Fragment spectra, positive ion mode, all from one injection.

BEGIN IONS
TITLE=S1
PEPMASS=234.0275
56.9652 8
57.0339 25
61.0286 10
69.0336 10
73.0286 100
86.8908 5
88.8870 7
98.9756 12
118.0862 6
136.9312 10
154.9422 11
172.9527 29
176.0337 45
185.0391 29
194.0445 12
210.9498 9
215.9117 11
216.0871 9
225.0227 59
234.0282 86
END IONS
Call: Low-mass fragments fit 73.0286 C3H5O2+, 69.0336 C4H5O+, 61.0286 C2H5O2+, 57.0339 C3H5O+. No formula scored well. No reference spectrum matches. RT = 1.4 min

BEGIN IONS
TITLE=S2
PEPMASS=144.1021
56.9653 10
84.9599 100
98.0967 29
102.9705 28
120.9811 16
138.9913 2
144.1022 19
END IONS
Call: The ion is C7H14NO2+. Some main peaks are unassigned, so the spectrum may be mixed. RT = 2.2 min

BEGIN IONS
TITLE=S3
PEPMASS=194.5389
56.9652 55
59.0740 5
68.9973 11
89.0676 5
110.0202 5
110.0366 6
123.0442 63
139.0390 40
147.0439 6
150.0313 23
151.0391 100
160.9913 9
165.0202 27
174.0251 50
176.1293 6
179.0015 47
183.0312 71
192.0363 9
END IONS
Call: No formula scored well. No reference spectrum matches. RT = 6.6 min

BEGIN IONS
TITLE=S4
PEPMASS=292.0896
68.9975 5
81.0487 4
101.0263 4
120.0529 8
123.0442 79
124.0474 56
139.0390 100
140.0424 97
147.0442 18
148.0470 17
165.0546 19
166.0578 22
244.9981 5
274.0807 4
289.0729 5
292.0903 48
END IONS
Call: [M+H]+ of C15H14O6, probably epicatechin, Oc1cc(O)c2c(c1)OC(c1ccc(O)c(O)c1)C(O)C2. Class: Flavonoids. The selected precursor is its M+1 isotope peak. Estimated probability 0.76. RT = 8.0 min

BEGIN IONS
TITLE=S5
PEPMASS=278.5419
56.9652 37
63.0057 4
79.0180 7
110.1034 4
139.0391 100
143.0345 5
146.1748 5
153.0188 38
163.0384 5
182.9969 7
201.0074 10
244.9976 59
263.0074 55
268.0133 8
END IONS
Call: No formula scored well. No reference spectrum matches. RT = 8.1 min

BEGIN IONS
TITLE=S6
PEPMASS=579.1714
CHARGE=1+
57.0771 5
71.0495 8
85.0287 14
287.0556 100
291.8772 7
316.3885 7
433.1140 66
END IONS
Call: Tentatively Kaempferitrin, CC1OC(Oc2cc(O)c3c(=O)c(OC4OC(C)C(O)C(O)C4O)c(-c4ccc(O)cc4)oc3c2)C(O)C(O)C1O or a related isomer (C27H30O14, [M+H]+). Class: Flavonoids. Estimated probability 0.57. RT = 13.1 min.
Peak assignments: 71.0495 C4H7O+; 85.0287 C4H5O2+; 287.0556 C15H11O6+; 433.1140 C21H21O10+
Ranked candidates for C27H30O14 [M+H]+: Kaempferitrin, CC1OC(Oc2cc(O)c3c(=O)c(OC4OC(C)C(O)C(O)C4O)c(-c4ccc(O)cc4)oc3c2)C(O)C(O)C1O 57%; other 43%

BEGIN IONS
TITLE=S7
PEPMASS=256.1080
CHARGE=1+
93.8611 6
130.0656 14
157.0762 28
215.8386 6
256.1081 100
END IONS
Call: Best ion formula, uncertain: C14H14N3O2+. Estimated probability 0.64. RT = 16.3 min.
Peak assignments: 130.0656 C9H8N+; 157.0762 C10H9N2+; 256.1081 precursor

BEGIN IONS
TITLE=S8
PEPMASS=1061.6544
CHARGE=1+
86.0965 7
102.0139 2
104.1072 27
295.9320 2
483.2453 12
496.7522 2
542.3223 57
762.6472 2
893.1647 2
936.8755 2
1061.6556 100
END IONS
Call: The ion is C52H100N2NaO14P2+. RT = 17.9 min

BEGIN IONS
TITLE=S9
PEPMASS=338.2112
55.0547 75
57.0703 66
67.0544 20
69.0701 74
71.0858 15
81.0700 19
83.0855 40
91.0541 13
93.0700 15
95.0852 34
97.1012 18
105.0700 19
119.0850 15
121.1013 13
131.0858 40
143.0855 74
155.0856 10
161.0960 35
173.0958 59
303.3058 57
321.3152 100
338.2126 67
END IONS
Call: Low-mass fragments fit 161.0960 C11H13O+, 155.0856 C12H11+, 143.0855 C11H11+, 131.0858 C10H11+, 121.1013 C9H13+, 105.0700 C8H9+, 97.1012 C7H13+, 95.0852 C7H11+, 93.0700 C7H9+, 91.0541 C7H7+, 83.0855 C6H11+, 81.0700 C6H9+, 71.0858 C5H11+, 69.0701 C5H9+, 67.0544 C5H7+, 57.0703 C4H9+, 55.0547 C4H7+. No formula scored well. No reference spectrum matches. RT = 18.5 min

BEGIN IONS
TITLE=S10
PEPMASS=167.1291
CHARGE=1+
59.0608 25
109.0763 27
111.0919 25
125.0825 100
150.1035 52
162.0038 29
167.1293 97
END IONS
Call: The ion is C8H15N4+. This scan alone may not settle the call. Estimated probability 0.95. RT = 21.7 min.
Peak assignments: 59.0608 C2H7N2+; 109.0763 C6H9N2+; 111.0919 C6H11N2+; 125.0825 C5H9N4+; 150.1035 C8H12N3+; 167.1293 precursor

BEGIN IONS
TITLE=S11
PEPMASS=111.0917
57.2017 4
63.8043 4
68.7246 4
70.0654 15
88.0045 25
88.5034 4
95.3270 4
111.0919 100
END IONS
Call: The ion is C6H11N2+. This scan alone may not settle the call. RT = 22.1 min

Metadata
Source: Camellia sinensis
MS platform: Thermo Q-Exactive Focus
Treatment: Liubao tea
Factory: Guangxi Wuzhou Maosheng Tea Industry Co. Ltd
Time: 4 years storage
Material: dark tea leaves
Title: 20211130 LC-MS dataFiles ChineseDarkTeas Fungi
